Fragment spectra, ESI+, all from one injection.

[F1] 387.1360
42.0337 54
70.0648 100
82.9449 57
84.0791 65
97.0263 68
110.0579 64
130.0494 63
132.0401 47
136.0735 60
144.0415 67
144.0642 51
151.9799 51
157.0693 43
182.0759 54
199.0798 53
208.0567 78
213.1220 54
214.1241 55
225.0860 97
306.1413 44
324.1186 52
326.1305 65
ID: Neutral losses: C6H10O5 to 225.0860. By mass alone: 84.0791 C5H10N+, 70.0648 C4H8N+, 42.0337 C2H4N+. Often a marker: 84.0791 (lysine or pipecolate immonium), 70.0648 (proline immonium); isomers are possible. Candidate ion formulas, none certain: C16H23N2O9+ (95% of fragment height). The spectrum may be mixed. Elutes at 166 s. Collision energy 20.

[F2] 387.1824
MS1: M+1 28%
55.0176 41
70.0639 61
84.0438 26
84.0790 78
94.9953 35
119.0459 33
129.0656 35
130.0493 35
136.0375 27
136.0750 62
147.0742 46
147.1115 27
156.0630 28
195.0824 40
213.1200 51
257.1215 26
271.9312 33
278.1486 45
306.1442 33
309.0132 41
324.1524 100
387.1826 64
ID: By mass alone: 147.0742 C5H11N2O3+, 84.0790 C5H10N+, 70.0639 C4H8N+, 55.0176 C3H3O+. Often a marker: 84.0790 (lysine or pipecolate immonium), 70.0639 (proline immonium); isomers are possible. Elutes at 173 s. Collision energy 20.

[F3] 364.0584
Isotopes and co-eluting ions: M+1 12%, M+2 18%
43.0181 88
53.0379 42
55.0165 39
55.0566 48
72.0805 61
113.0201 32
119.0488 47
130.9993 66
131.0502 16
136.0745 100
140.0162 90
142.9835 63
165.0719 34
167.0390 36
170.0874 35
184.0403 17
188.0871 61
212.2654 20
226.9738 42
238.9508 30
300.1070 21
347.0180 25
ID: By mass alone: 72.0805 C4H10N+, 55.0165 C3H3O+, 43.0181 C2H3O+. Elutes at 175 s. Collision energy 20.

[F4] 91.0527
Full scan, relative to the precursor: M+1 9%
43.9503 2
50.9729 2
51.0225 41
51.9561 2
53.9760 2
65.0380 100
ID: The ion is C7H7+. A better scan would help confirm this. (p = 0.97). Elutes at 175 s. Collision energy 20.
Fragment ions: m/z 51.0225 C4H3+ loss of C3H4; m/z 65.0380 C5H5+ loss of C2H2

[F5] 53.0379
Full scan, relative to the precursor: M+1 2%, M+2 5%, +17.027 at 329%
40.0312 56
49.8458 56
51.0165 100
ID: Best ion formula, uncertain: C4H5+. May be an in-source fragment. Elutes at 180 s. Collision energy 20.

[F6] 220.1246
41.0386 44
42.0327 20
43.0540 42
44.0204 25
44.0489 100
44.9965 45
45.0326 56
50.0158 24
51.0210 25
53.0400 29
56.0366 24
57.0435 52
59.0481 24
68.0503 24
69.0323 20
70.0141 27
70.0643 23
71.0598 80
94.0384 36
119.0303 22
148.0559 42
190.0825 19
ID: By mass alone: 71.0598 C3H7N2+, 53.0400 C4H5+. Candidate ion formulas, none certain: C12H15FN3+ (86% of fragment height). The spectrum may be mixed. Elutes at 181 s. Collision energy 20.

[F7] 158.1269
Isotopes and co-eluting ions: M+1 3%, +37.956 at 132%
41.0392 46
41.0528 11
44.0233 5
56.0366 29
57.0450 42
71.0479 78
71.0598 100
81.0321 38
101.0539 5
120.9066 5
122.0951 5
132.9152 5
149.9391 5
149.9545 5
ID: Best ion formula, uncertain: C7H16N3O+. A better scan would help confirm this. (p = 0.87). Elutes at 185 s. Collision energy 20.
Fragment ions: m/z 41.0392 C3H5+ loss of C4H11N3O; m/z 57.0450 C2H5N2+ loss of C5H11NO; m/z 71.0479 C4H7O+ loss of C3H9N3; m/z 71.0598 C3H7N2+ loss of C4H9NO; m/z 81.0321 C5H5O+ loss of C2H11N3

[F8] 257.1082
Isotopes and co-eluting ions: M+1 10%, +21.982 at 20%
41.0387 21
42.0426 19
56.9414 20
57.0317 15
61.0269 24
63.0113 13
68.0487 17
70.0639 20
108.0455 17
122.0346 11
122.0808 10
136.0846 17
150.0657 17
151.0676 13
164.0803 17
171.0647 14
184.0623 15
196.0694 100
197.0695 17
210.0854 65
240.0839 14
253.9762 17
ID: Neutral losses: NH3 to 240.0839. By mass alone: 70.0639 C4H8N+, 61.0269 C2H5O2+, 57.0317 C3H5O+, 41.0387 C3H5+. Often a marker: 70.0639 (proline immonium); isomers are possible. Elutes at 186 s. Collision energy 20.

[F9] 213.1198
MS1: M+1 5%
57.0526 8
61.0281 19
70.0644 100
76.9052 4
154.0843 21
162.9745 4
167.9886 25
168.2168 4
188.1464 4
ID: By mass alone: 70.0644 C4H8N+, 61.0281 C2H5O2+. Often a marker: 70.0644 (proline immonium); isomers are possible. Candidate ion formulas, none certain: C10H17N2O3+ (54% of fragment height). Elutes at 187 s. Collision energy 20.

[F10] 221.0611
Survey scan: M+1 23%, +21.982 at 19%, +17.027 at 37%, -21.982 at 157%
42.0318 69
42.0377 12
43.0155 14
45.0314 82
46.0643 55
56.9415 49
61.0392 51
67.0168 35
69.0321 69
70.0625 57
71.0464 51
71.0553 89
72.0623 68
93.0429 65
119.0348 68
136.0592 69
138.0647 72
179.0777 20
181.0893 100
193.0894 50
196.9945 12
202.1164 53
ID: Neutral losses: C6H8O6 to 45.0314. By mass alone: 46.0643 C2H8N+, 45.0314 C2H5O+, 42.0318 C2H4N+. Elutes at 191 s. Collision energy 20.

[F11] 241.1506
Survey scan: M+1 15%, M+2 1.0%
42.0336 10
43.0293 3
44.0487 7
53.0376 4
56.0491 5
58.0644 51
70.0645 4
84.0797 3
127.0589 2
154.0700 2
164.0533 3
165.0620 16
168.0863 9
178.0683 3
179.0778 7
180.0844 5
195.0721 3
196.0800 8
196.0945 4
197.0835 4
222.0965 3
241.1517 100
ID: Best ion formula, uncertain: C12H21N2O3+. A better scan would help confirm this. (p = 0.86). Elutes at 195 s. Collision energy 20.
Fragment ions: m/z 42.0336 C2H4N+ loss of C10H17NO3; m/z 44.0487 C2H6N+ loss of C10H15NO3; m/z 53.0376 C4H5+ loss of C8H16N2O3; m/z 56.0491 C3H6N+ loss of C9H15NO3; m/z 58.0644 C3H8N+ loss of C9H13NO3; m/z 70.0645 C4H8N+ loss of C8H13NO3; m/z 84.0797 C5H10N+ loss of C7H11NO3; m/z 196.0945 C10H14NO3+ loss of C2H7N; m/z 241.1517 precursor

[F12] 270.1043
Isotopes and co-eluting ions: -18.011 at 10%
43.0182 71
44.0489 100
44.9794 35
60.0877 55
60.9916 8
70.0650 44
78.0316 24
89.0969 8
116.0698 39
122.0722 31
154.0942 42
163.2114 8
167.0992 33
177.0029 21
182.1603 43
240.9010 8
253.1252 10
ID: Best ion formula, uncertain: C9H17N3NaO5+. This ion alone may not settle the call. (p = 0.74). Elutes at 200 s. Collision energy 20.
Fragment ions: m/z 43.0182 C2H3O+; m/z 44.0489 C2H6N+; m/z 60.9916 CHO3+; m/z 70.0650 C4H8N+; m/z 89.0969 C5H13O+ loss of C4H4N3NaO4; m/z 116.0698 C5H10NO2+ loss of C4H7N2NaO3; m/z 154.0942 C5H13N3NaO+ loss of C4H4O4

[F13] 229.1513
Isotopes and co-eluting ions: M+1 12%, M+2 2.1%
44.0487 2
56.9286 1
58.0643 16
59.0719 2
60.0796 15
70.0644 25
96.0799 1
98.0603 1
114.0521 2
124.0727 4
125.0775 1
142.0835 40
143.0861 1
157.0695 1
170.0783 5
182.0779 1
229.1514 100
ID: The ion is C11H21N2O3+. (p = 0.99). Elutes at 204 s. Collision energy 20.
Fragment ions: m/z 44.0487 C2H6N+ loss of C9H15NO3; m/z 58.0643 C3H8N+ loss of C8H13NO3; m/z 60.0796 C3H10N+ loss of C8H11NO3; m/z 70.0644 C4H8N+ loss of C7H13NO3; m/z 170.0783 C8H12NO3+ loss of C3H9N; m/z 229.1514 precursor

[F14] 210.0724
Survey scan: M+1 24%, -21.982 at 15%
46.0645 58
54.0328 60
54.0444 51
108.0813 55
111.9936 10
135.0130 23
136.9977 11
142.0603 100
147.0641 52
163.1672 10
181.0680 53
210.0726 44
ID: Best ion formula, uncertain: C10H12NO4+. A better scan would help confirm this. (p = 0.76). Elutes at 214 s. Collision energy 20.
Fragment ions: m/z 46.0645 C2H8N+ loss of C8H4O4; m/z 54.0328 C3H4N+ loss of C7H8O4; m/z 108.0813 C7H10N+ loss of C3H2O4; m/z 210.0726 precursor

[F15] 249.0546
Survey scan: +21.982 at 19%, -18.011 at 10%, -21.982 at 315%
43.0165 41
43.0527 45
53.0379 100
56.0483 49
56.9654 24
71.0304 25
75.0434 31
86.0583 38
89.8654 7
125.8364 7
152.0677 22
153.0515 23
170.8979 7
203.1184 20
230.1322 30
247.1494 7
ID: By mass alone: 86.0583 C4H8NO+, 75.0434 C3H7O2+, 56.0483 C3H6N+, 43.0527 C3H7+, 43.0165 C2H3O+. Elutes at 218 s. Collision energy 20.

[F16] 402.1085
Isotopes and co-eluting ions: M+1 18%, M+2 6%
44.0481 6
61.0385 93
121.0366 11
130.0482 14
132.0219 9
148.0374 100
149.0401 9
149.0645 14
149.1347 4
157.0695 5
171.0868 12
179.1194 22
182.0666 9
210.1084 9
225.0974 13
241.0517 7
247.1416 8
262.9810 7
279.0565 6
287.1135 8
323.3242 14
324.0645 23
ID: Neutral losses: C6H6 to 324.0645. By mass alone: 44.0481 C2H6N+. Elutes at 219 s. Collision energy 20.

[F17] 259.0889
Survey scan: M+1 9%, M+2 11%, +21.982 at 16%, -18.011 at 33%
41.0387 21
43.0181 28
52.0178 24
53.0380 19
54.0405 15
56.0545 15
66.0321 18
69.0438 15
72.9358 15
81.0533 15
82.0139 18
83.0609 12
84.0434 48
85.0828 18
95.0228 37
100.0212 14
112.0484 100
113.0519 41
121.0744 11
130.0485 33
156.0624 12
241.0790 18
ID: Best ion formula, uncertain: C10H15N2O6+. A better scan would help confirm this. (p = 0.77). Elutes at 221 s. Collision energy 20.
Fragment ions: m/z 41.0387 C3H5+; m/z 43.0181 C2H3O+; m/z 52.0178 C3H2N+; m/z 53.0380 C4H5+; m/z 66.0321 C4H4N+ loss of C6H11NO6; m/z 69.0438 C3H5N2+ loss of C7H10O6; m/z 83.0609 C4H7N2+ loss of C6H8O6; m/z 84.0434 C4H6NO+ loss of C6H9NO5; m/z 95.0228 C4H3N2O+ loss of C6H12O5; m/z 121.0744 C7H9N2+ loss of C3H6O6; m/z 130.0485 C5H8NO3+ loss of C5H7NO3; m/z 241.0790 C10H13N2O5+ loss of H2O

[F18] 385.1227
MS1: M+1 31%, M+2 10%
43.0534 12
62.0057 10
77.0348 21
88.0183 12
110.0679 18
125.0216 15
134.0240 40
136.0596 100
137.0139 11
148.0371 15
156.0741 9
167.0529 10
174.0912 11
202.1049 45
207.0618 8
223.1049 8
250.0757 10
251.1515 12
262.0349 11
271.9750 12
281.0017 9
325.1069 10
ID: [M+H]+ of C14H20N6O5S; best candidate, uncertain: S-adenosylhomocysteine, Nc1ncnc2c1ncn2C1OC(CSCCC(N)C(=O)O)C(O)C1O. (p = 0.61). Elutes at 224 s. Collision energy 20.
Fragment ions: m/z 43.0534 C3H7+; m/z 62.0057 CH4NS+; m/z 134.0240 C7H4NO2+; m/z 174.0912 C11H12NO+; m/z 251.1515 C12H19N4O2+ loss of C2H2N2O3S; m/z 325.1069 C12H17N6O3S+ loss of C2H4O2
Ranked candidates for C14H20N6O5S [M+H]+: 0.61 S-adenosylhomocysteine, Nc1ncnc2c1ncn2C1OC(CSCCC(N)C(=O)O)C(O)C1O; 0.39 other

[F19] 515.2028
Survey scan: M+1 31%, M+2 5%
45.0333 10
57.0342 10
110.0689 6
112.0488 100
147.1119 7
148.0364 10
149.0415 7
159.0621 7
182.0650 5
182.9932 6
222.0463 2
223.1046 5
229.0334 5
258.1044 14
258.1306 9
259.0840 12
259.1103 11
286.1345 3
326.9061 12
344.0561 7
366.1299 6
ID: By mass alone: 57.0342 C3H5O+, 45.0333 C2H5O+. Elutes at 224 s. Collision energy 20.

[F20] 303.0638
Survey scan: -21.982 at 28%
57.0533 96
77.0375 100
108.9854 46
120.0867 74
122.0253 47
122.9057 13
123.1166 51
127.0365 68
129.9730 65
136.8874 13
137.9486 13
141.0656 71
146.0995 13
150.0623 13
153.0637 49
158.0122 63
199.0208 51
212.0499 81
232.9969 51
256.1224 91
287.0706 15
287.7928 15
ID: Best ion formula, uncertain: C11H15N2O6S+. This ion alone may not settle the call. (p = 0.66). Elutes at 227 s. Collision energy 20.
Fragment ions: m/z 77.0375 C6H5+; m/z 108.9854 C4HN2S+ loss of C7H14O6; m/z 122.0253 C3H8NO2S+ loss of C8H7NO4; m/z 123.1166 C9H15+ loss of C2N2O6S; m/z 127.0365 C6H7O3+ loss of C5H8N2O3S; m/z 137.9486 CNO5S+ loss of C10H15NO; m/z 141.0656 C6H9N2O2+ loss of C5H6O4S; m/z 153.0637 C7H9N2O2+ loss of C4H6O4S; m/z 158.0122 C2H8NO5S+ loss of C9H7NO; m/z 199.0208 C8H7O6+ loss of C3H8N2S

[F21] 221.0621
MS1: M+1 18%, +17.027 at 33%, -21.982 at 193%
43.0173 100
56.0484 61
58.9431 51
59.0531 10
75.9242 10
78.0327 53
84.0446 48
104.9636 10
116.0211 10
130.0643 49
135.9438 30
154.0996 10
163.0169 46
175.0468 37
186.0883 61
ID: Best ion formula, uncertain: C7H10N4NaO3+. This ion alone may not settle the call. Elutes at 237 s. Collision energy 20.

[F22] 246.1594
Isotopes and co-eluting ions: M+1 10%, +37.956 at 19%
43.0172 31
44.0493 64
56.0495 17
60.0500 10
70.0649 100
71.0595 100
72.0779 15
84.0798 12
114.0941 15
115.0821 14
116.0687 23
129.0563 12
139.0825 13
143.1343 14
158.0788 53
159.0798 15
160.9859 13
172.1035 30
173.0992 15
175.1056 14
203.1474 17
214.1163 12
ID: Best ion formula, uncertain: C10H21N4O3+. The selected precursor is its M+1 isotope peak. (p = 0.59). Elutes at 244 s. Collision energy 20.

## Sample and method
Species: Homo sapiens
Instrument: Bruker TIMS tof MS
Material: urine
Extract: FASP filtrate
Sample metadata: sample source: Urine; chromatography: Reversed phase; Bruker Intensity Solo 1.8 C18-2 (2.1 × 100 mm 1.8 μm 90 Å); factor: Metabolite peak Area
Dataset: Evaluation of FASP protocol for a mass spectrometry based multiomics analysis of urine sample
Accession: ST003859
